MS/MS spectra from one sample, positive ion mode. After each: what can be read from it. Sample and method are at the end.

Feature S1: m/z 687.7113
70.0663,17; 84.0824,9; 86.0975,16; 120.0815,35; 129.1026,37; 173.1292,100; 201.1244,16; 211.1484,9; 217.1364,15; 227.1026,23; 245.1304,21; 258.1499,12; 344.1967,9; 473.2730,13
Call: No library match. No confident formula. Small ions: 173.1292 C8H17N2O2+, 129.1026 C6H13N2O+, 120.0815 C8H10N+. Commonly read as 120.0815 (phenylalanine immonium), though other structures fit. Retention time: 258 s.

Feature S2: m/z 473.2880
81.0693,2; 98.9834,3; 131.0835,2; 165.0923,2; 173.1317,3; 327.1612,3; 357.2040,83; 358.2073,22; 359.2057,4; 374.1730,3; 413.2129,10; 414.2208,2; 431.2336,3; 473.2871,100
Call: Best ion formula, uncertain: C26H42NaO6+. Confidence 0.84. Retention time: 410 s.
Chance of each structure for C26H42O6 [M+Na]+: CCC(C)(C)C(=O)OC1CC(C)C=C2C=CC(C)C(CCC(O)CC(O)CC(=O)OC)C21 (28%); CCC(C)(C)C(=O)OC1CC(C)C=C2C=CC(C)C(CCC(O)CC(O)C(C)C(=O)O)C21 (6%); none of these (66%)
Peaks: 357.2040: C20H30NaO4+; 473.2871: C26H42NaO6+ (precursor)

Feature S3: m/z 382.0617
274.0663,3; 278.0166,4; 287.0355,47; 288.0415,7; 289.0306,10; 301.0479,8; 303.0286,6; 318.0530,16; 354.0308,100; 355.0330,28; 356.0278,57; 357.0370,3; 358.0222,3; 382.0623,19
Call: Tentatively Dehydrofelodipine, CCOC(=O)c1c(C)nc(C)c(C(=O)OC)c1-c1cccc(Cl)c1Cl (C18H17Cl2NO4, [M+H]+). Confidence 0.57. Retention time: 364 s.
Peaks: 287.0355: C15H10ClNO3+•; 318.0530: C16H13ClNO4+; 354.0308: C16H14Cl2NO4+; 382.0623: C18H18Cl2NO4+ (precursor)

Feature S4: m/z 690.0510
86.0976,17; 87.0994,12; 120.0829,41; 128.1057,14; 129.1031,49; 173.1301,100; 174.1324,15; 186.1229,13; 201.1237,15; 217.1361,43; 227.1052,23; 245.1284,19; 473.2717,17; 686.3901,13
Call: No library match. No confident formula. Retention time: 258 s.

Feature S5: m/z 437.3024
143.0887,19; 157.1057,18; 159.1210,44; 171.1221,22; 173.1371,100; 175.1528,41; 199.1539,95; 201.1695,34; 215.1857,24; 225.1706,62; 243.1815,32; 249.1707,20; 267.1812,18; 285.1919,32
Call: Best ion formula, uncertain: C27H42NaO3+. This ion alone may not settle the call. Some main peaks are unassigned, so the spectrum may be mixed. Retention time: 373 s.

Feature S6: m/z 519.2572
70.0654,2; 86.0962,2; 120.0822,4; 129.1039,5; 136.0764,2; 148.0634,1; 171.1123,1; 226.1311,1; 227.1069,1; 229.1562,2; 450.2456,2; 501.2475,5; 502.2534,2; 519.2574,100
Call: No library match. No confident formula. Mass differences fit H2O to 501.2475. Small ions: 136.0764 C8H10NO+, 86.0962 C5H12N+, 70.0654 C4H8N+. Commonly read as 136.0764 (tyrosine immonium), 86.0962 (leucine or isoleucine immonium), 70.0654 (proline immonium), though other structures fit. Retention time: 225 s.

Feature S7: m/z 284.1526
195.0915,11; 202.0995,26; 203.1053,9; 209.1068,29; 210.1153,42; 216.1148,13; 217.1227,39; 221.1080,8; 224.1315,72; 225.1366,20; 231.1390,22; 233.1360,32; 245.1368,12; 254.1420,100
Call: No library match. No confident formula. Mass differences fit CH2O to 254.1420, C2H4O2 to 224.1315. Retention time: 429 s.

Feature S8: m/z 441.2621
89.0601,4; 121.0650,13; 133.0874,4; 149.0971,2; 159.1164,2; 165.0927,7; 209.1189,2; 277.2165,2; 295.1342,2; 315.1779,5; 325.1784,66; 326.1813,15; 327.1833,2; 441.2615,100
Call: Tentatively Simvastatin, CCC(C)(C)C(=O)OC1CC(C)C=C2C=CC(C)C(CCC3CC(O)CC(=O)O3)C21 (C25H38O5, [M+Na]+). Confidence 0.55. Retention time: 403 s.
Chance of each structure for C25H38O5 [M+Na]+: Simvastatin, CCC(C)(C)C(=O)OC1CC(C)C=C2C=CC(C)C(CCC3CC(O)CC(=O)O3)C21 (55%); CCC(CC)C(=O)OC1CC(C)C=C2C=CC(C)C(CCC3CC(O)CC(=O)O3)C21 (12%); CCC(C)(C)C(=O)OC1CC(C)C=C2C=CCC(C)(CCC3CC(O)CC(=O)O3)C21 (5%); none of these (28%)
Peaks: 121.0650: C8H9O+; 325.1784: C19H26NaO3+; 441.2615: C25H38NaO5+ (precursor)

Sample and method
Species: Homo sapiens
Acquired on: maXis
Preparation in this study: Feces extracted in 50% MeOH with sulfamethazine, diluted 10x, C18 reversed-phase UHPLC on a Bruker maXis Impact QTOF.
Extract: 50% methanol
Clinical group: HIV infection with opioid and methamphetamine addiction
Treatment: with buffer
Method: C18 RP-UHPLC, Bruker maXis Impact
Material: feces
Dataset: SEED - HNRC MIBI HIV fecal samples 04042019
